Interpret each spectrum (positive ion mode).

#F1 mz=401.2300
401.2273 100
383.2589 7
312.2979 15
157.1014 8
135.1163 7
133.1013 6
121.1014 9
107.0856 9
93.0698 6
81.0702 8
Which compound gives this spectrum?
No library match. No formula scored well. By mass alone: 157.1014 C12H13+, 133.1013 C10H13+, 121.1014 C9H13+, 107.0856 C8H11+, 93.0698 C7H9+, 81.0702 C6H9+. Observed at 10.6 min.

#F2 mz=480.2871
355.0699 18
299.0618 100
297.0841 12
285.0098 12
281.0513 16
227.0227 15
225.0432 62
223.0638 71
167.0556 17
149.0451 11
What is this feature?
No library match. No formula scored well. Observed at 10.8 min.

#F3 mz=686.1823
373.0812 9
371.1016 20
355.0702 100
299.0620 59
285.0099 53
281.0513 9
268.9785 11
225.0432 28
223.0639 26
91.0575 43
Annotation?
Reads as siloxane background ion. Observed at 11.0 min.

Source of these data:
Source given for the study: Ocean Environmental Samples
Acquired on: Q Exactive
Method: Q Exactive LC-MS
Title: 220420 PlumesBlooms EnvMetabOrbi
Tags: Ocean
